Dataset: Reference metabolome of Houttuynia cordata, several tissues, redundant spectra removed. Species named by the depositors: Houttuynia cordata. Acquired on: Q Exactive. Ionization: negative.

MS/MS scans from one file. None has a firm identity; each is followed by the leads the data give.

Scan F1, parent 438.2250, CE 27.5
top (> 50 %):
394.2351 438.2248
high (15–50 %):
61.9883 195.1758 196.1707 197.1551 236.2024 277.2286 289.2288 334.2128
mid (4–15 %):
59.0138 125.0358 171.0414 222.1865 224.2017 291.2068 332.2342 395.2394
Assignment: Precursor loses CO2 to 394.2351. Low-mass fragments fit 171.0414 C6H7N2O4-, 125.0358 C5H5N2O2-, 59.0138 C2H3O2-. Candidate ion formulas, none certain: C21H32N3O7- (score 0.11, explains 92%). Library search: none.

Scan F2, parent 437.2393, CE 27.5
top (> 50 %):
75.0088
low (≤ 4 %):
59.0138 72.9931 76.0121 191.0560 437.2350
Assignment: Low-mass fragments fit 75.0088 C2H3O3-. Candidate ion formulas, none certain: C20H37O10- (score 0.84, explains 92%). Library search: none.

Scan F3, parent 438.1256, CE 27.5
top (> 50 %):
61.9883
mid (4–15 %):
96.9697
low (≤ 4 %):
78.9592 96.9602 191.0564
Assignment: Candidate ion formulas, none certain: C20H25ClN3O4S- (score 0.16, explains 91%). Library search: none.

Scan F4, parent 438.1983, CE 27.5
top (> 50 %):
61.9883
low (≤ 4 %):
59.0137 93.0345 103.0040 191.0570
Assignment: Candidate ion formulas, none certain: C18H32NO11- (score 0.82, explains 100%). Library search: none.

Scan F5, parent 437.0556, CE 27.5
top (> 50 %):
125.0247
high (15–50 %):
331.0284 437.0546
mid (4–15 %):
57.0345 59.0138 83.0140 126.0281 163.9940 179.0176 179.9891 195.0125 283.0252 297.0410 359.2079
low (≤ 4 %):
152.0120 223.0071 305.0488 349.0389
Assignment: Low-mass fragments fit 125.0247 C6H5O3-, 59.0138 C2H3O2-, 57.0345 C3H5O-. Candidate ion formulas, none certain: C20H13N4O6S- (score 0.41, explains 96%); C19H17O10S- (score 0.14, explains 93%). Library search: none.

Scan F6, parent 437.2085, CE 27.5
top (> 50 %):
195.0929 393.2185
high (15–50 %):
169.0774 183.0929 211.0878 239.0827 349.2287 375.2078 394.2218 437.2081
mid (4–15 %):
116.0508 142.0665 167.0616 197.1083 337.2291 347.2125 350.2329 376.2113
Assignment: Ion formula probably C25H29N2O5-.
Annotated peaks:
437.2081 precursor
393.2185 C24H29N2O3- (CO2 lost)
375.2078 C24H27N2O2- (CH2O3 lost)
349.2287 C23H29N2O- (C2O4 lost)
347.2125 C23H27N2O- (C2H2O4 lost)
337.2291 C22H29N2O- (C3O4 lost)
239.0827 C14H11N2O2-
211.0878 C13H11N2O-
197.1083 C13H13N2-
195.0929 C13H11N2-
183.0929 C12H11N2-
169.0774 C11H9N2-
167.0616 C11H7N2-
142.0665 C10H8N-
116.0508 C8H6N-

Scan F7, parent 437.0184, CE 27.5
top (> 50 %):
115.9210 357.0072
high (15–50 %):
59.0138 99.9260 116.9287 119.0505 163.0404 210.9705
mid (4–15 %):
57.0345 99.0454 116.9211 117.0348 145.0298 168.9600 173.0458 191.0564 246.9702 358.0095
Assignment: Low-mass fragments fit 99.0454 C5H7O2-, 59.0138 C2H3O2-, 57.0345 C3H5O-. No confident formula. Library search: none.

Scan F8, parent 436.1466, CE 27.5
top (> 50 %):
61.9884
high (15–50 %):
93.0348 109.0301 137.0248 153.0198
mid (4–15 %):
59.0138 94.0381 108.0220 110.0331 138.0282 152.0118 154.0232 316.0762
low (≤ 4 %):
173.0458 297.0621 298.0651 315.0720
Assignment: Low-mass fragments fit 109.0301 C6H5O2-, 93.0348 C6H5O-, 59.0138 C2H3O2-. No confident formula. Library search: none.

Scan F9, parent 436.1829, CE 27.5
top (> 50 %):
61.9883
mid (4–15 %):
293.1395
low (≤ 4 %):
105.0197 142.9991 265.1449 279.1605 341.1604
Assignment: Candidate ion formulas, none certain: C18H30NO11- (score 0.70, explains 100%). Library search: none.

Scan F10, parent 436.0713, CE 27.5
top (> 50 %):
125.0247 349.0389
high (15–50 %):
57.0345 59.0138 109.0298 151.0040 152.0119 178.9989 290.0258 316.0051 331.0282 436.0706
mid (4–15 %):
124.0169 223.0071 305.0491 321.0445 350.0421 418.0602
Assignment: Low-mass fragments fit 125.0247 C6H5O3-, 109.0298 C6H5O2-, 59.0138 C2H3O2-, 57.0345 C3H5O-. Candidate ion formulas, none certain: C19H18NO9S- (score 0.48, explains 97%). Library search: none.

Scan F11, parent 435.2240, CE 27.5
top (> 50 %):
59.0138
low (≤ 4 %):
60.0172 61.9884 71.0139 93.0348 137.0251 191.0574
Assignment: Low-mass fragments fit 59.0138 C2H3O2-. Candidate ion formulas, none certain: C21H31N4O6- (score 0.49, explains 94%). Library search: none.

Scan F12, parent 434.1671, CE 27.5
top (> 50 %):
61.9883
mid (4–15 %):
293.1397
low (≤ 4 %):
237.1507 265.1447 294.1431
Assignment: Candidate ion formulas, none certain: C18H28NO11- (score 0.70, explains 93%). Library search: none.

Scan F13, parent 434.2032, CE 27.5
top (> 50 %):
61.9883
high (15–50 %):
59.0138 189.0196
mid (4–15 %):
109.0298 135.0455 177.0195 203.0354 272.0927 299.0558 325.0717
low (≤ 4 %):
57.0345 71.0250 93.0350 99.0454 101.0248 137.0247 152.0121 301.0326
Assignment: Candidate ion formulas, none certain: C19H32NO10- (score 0.88, explains 81%). Under C19H32NO10-: peaks explained: 203.0354 C11H7O4-, 177.0195 C9H5O4-, 135.0455 C8H7O2-, 109.0298 C6H5O2-, 59.0138 C2H3O2-. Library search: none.

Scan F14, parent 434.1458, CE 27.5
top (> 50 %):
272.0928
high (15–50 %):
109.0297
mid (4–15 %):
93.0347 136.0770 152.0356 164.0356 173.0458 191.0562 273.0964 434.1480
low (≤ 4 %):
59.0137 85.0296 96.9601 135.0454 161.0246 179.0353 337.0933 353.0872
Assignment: Likely formula C21H25NO9 ([M-H]-, ion C21H24NO9-).
Candidates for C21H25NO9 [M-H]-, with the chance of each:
Nc1ccc(CCC(=O)c2c(O)cc(O)cc2OC2OC(CO)C(O)C(O)C2O)cc1 (0.07)
O=C(NCCc1ccc(O)cc1)c1ccc(O)c(OC2OC(CO)C(O)C(O)C2O)c1 (in silico) (0.06)
COc1ccccc1CNC(=O)c1c(O)cccc1OC1OC(CO)C(O)C(O)C1O (0.04)
none of these (0.83)
Annotated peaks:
434.1480 precursor
272.0928 C15H14NO4-
191.0562 C7H11O6-
173.0458 C7H9O5-
164.0356 C8H6NO3-
152.0356 C7H6NO3-
136.0770 C8H10NO-
109.0297 C6H5O2-
93.0347 C6H5O-

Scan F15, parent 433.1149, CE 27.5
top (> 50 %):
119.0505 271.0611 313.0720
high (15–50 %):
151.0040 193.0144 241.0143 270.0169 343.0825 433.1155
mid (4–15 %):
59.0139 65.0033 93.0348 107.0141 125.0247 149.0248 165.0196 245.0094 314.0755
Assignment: [M-H]- of C21H22O10; probably 8-C-Glucosylnaringenin, O=C1CC(c2ccc(O)cc2)Oc2c1c(O)cc(O)c2C1OC(CO)C(O)C(O)C1O or a near isomer.
Candidates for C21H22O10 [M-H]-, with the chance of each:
Hemiphloin, O=C1CC(c2ccc(O)cc2)Oc2cc(O)c(C3OC(CO)C(O)C(O)C3O)c(O)c21 (0.17)
8-C-Glucosylnaringenin, O=C1CC(c2ccc(O)cc2)Oc2c1c(O)cc(O)c2C1OC(CO)C(O)C(O)C1O (0.13)
none of these (0.70)
Annotated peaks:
433.1155 precursor
343.0825 C18H15O7- (C3H6O3 lost)
313.0720 C17H13O6-
271.0611 C15H11O5-
193.0144 C9H5O5-
165.0196 C8H5O4-
149.0248 C8H5O3-
125.0247 C6H5O3-
119.0505 C8H7O-
93.0348 C6H5O-
65.0033 C4HO-
59.0139 C2H3O2-

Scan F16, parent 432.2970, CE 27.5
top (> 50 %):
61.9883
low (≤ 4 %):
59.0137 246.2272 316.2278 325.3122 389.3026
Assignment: Candidate ion formulas, none certain: C22H42NO7- (score 0.58, explains 86%). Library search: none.

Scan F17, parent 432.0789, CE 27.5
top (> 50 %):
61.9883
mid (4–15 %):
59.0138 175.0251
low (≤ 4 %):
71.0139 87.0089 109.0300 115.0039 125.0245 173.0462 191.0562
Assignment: Candidate ion formulas, none certain: C16H18NO13- (score 0.40, explains 100%). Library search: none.

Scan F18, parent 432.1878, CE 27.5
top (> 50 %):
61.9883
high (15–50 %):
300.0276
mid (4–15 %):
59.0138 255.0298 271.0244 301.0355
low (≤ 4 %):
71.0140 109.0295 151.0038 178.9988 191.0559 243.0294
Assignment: Low-mass fragments fit 59.0138 C2H3O2-. No confident formula. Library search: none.

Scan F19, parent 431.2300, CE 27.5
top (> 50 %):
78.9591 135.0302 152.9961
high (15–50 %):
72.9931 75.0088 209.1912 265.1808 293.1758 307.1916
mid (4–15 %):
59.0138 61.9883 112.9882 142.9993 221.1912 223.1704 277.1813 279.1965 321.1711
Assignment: Low-mass fragments fit 142.9993 C5H3O5-, 75.0088 C2H3O3-, 72.9931 C2HO3-, 59.0138 C2H3O2-. No confident formula. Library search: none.

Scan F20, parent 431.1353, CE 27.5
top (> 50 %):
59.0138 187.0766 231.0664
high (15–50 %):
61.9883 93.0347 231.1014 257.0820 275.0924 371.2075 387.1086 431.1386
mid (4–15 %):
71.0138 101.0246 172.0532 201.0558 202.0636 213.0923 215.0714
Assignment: Low-mass fragments fit 101.0246 C4H5O3-, 93.0347 C6H5O-, 71.0138 C3H3O2-, 59.0138 C2H3O2-. Candidate ion formulas, none certain: C23H19N4O5- (score 0.49, explains 88%). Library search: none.

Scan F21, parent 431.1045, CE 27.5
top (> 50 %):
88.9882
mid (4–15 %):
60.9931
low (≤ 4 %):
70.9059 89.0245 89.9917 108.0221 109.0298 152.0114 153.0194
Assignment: Candidate ion formulas, none certain: C14H23O15- (score 0.72, explains 91%); C15H19N4O11- (score 0.19, explains 91%). Under C14H23O15-: peaks explained: 88.9882 C2HO4-, 60.9931 CHO3-. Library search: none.

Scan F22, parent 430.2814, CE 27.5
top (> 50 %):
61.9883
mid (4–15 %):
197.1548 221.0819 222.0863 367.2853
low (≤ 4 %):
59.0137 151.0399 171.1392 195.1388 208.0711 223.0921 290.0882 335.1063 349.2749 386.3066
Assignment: Candidate ion formulas, none certain: C22H40NO7- (score 0.56, explains 76%). Under C22H40NO7-: peaks explained: 221.0819 C12H13O4-, 197.1548 C12H21O2-. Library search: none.

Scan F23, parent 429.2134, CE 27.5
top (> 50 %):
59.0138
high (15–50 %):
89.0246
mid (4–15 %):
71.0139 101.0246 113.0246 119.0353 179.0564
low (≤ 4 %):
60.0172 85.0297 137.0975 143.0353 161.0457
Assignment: Likely formula C21H34O9 ([M-H]-, ion C21H33O9-).
Annotated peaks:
179.0564 C6H11O6-
119.0353 C4H7O4-
113.0246 C5H5O3-
101.0246 C4H5O3-
89.0246 C3H5O3-
71.0139 C3H3O2-
59.0138 C2H3O2-

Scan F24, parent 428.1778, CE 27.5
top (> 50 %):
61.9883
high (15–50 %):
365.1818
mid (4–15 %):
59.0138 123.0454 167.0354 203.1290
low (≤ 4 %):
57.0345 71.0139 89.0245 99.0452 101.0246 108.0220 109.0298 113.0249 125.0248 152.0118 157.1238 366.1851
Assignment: Candidate ion formulas, none certain: C16H30NO12- (score 0.63, explains 96%). Under C16H30NO12-: fragment formulas: 203.1290 C10H19O4-, 167.0354 C8H7O4-, 123.0454 C7H7O2-, 59.0138 C2H3O2-. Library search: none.

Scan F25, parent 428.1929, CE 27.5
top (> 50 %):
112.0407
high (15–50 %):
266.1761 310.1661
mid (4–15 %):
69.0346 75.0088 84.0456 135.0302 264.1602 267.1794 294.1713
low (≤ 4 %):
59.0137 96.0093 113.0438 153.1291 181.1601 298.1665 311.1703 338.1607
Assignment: Candidate ion formulas, none certain: C20H30NO9- (score 0.73, explains 94%). If right, neutral C20H31NO9, [M-H]-. Under C20H30NO9-: peaks explained: 310.1661 C16H24NO5-, 294.1713 C16H24NO4-, 266.1761 C15H24NO3-, 264.1602 C15H22NO3-, 135.0302 C4H7O5-, 112.0407 C5H6NO2-, 84.0456 C4H6NO-, 75.0088 C2H3O3-, 69.0346 C4H5O-. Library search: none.
